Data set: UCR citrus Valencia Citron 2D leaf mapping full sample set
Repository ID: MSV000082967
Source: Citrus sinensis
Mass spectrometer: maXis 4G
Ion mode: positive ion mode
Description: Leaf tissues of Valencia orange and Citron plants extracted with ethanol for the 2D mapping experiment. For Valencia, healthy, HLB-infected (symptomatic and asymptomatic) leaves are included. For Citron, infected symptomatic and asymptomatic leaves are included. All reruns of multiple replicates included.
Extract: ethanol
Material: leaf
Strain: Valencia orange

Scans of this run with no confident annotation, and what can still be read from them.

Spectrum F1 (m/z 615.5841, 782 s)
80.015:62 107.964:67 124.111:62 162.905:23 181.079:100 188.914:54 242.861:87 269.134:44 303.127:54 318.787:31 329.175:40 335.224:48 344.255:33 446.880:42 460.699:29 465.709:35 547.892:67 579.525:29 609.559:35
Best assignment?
Best ion formula, uncertain: C38H76N2NaO2+. Another ion of the same compound would help confirm this.

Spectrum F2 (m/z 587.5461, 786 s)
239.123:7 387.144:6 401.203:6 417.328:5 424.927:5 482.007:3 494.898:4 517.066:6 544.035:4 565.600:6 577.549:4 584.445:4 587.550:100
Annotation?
Ion formula C36H72N2NaO2+; adduct and structure open. Another ion of the same compound would help confirm this.

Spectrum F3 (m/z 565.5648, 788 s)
281.293:23[C18H37N2+] 282.278:78[C18H36NO+] 283.282:17 299.306:29[C18H39N2O+] 300.308:6 309.327:17[C20H41N2+] 310.308:68[C20H40NO+] 311.317:9 327.336:27[C20H43N2O+] 565.566:100[precursor]
Which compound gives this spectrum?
Likely N-[2-(hexadecanoylamino)ethyl]octadecanamide, CCCCCCCCCCCCCCCCCC(=O)NCCNC(=O)CCCCCCCCCCCCCCC or a close isomer (C36H72N2O2, [M+H]+).
Structure candidates for C36H72N2O2 [M+H]+, most likely first: 73% N-[2-(hexadecanoylamino)ethyl]octadecanamide, CCCCCCCCCCCCCCCCCC(=O)NCCNC(=O)CCCCCCCCCCCCCCC | 27% none of these

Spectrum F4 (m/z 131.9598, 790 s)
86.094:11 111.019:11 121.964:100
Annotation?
Reads as inorganic or metal-containing ion. A better scan would help confirm this.

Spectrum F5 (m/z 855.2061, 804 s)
99.079:5[C6H11O+] 149.042:11 207.031:9 223.062:11 224.062:12 226.037:5 226.057:6 228.040:5 271.986:5 281.044:7[C16H9O5+] 285.004:10 286.004:7 298.079:4 299.063:24 300.060:9 301.054:4 319.141:5 355.068:14[C8H19O15+] 356.067:17 357.070:12 358.066:5 359.026:10[C13H11O12+] 371.102:51[C25H16NaO2+] 372.098:15 373.100:14 375.085:12 402.989:4 429.086:12 431.088:5 445.121:5 446.129:8 447.101:7 448.128:6 520.140:6 853.239:6 855.202:100[precursor]
What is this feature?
Best ion formula, uncertain: C42H40NaO18+. A better scan would help confirm this.

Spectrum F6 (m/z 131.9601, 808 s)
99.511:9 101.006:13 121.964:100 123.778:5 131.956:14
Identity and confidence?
Reads as inorganic or metal-containing ion. A better scan would help confirm this.

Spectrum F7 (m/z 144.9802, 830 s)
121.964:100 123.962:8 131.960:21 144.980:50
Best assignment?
Reads as inorganic or metal-containing ion. A better scan would help confirm this.

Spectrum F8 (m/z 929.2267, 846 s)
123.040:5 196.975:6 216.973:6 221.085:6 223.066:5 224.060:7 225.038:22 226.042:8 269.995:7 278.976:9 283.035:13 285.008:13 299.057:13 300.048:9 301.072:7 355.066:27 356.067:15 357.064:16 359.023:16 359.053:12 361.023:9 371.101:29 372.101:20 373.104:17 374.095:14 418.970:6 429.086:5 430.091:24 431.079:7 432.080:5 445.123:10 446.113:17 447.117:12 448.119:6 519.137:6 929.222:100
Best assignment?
Reads as siloxane background ion. A better scan would help confirm this.

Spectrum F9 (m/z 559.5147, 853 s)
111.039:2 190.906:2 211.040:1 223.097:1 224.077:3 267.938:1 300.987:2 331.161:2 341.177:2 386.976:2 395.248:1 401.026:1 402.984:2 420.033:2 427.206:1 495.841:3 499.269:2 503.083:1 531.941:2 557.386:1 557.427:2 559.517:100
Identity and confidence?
Ion formula C34H68N2NaO2+; adduct and structure open. Another ion of the same compound would help confirm this.

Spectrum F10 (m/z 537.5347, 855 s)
281.293:22[C18H37N2+] 282.277:100[C18H36NO+] 283.281:20 299.305:26[C18H39N2O+] 300.309:5 537.533:60[precursor]
What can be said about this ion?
[M+H]+ of C34H68N2O2; a weak lead is N-[2-(hexadecanoylamino)ethyl]hexadecanamide, CCCCCCCCCCCCCCCC(=O)NCCNC(=O)CCCCCCCCCCCCCCC or something close to it.
Structure candidates for C34H68N2O2 [M+H]+, most likely first: 68% N-[2-(hexadecanoylamino)ethyl]hexadecanamide, CCCCCCCCCCCCCCCC(=O)NCCNC(=O)CCCCCCCCCCCCCCC | 32% none of these

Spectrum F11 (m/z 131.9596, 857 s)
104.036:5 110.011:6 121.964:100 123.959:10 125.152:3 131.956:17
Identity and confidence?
Reads as inorganic or metal-containing ion. A better scan would help confirm this.

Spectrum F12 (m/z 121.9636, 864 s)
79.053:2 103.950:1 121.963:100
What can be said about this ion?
Reads as inorganic or metal-containing ion. A better scan would help confirm this.

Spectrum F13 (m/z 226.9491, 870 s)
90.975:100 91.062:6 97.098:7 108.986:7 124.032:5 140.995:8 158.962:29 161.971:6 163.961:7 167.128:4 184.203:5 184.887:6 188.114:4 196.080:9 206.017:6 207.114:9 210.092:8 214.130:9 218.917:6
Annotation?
Likely salt cluster ion: C3HO4F3Na3+. A better scan would help confirm this.

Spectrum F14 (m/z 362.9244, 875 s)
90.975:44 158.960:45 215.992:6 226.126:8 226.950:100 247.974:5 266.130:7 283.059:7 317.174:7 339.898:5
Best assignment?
Reads as inorganic or metal-containing ion.

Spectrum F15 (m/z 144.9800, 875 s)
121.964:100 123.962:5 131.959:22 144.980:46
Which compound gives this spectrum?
Reads as inorganic or metal-containing ion. A better scan would help confirm this.

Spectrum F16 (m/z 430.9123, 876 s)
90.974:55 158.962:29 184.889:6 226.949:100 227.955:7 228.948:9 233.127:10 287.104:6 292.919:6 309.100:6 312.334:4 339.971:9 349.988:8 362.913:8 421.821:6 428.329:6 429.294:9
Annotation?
Reads as inorganic or metal-containing ion.
